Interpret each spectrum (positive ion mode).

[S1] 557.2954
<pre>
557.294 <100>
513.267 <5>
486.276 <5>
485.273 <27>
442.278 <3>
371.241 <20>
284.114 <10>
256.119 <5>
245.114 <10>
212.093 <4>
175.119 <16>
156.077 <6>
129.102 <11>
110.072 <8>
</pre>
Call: Low-mass fragments fit 156.077 C6H10N3O2+, 110.072 C5H8N3+. Possible markers: 110.072 (histidine immonium). RT = 2.4 min

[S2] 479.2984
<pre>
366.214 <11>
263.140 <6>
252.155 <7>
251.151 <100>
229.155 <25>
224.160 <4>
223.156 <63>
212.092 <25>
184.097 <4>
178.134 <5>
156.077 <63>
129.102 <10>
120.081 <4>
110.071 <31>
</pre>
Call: Ion C23H39N6O5+, likely [M+H]+ of C23H38N6O5; structure open. Likely class: Polypeptides. (p = 0.89). RT = 2.4 min.
Candidates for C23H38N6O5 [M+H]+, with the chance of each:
- 11% CC(C)CC(NC(=O)C1CCCN1C(=O)C(CC(C)C)NC(=O)C(N)Cc1cnc[nH]1)C(=O)O (in silico)
- 89% not listed
Annotated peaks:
- 110.071 C5H8N3+
- 156.077 C6H10N3O2+
- 178.134 C10H16N3+
- 212.092 C10H14NO4+
- 223.156 C11H19N4O+
- 229.155 C11H21N2O3+
- 251.151 C12H19N4O2+
- 263.140 C14H19N2O3+
- 366.214 C17H28N5O4+

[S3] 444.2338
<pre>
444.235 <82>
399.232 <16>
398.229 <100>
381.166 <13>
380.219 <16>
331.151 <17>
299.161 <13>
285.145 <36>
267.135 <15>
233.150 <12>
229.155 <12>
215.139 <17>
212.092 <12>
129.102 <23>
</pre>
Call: Ion C20H34N3O8+, likely [M+H]+ of C20H33N3O8; structure open. Likely class: Carboxylic acids and derivatives. (p = 0.90). RT = 2.4 min.
Annotated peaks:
- 212.092 C10H14NO4+
- 215.139 C10H19N2O3+
- 229.155 C11H21N2O3+
- 233.150 C10H21N2O4+
- 267.135 C13H19N2O4+
- 285.145 C13H21N2O5+
- 299.161 C14H23N2O5+
- 331.151 C14H23N2O7+
- 380.219 C19H30N3O5+ (CH2O2 + H2O lost)
- 381.166 C18H25N2O7+ (C2H9NO lost)
- 398.229 C19H32N3O6+ (CH2O2 lost)
- 444.235 C20H34N3O8+ (precursor)

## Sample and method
Organism or sample type: Streptomyces sp. BK215
Acquired on: Q Exactive
Preparation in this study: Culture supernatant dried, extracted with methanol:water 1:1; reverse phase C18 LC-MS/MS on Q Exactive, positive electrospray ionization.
Sample: medium: R2A; method: C18 reverse phase, positive mode, Q Exactive; strain: Streptomyces sp. BK215; material: culture supernatant; extract: methanol-water (1:1)
Dataset: Populus trees 153 microbial isolates
Accession: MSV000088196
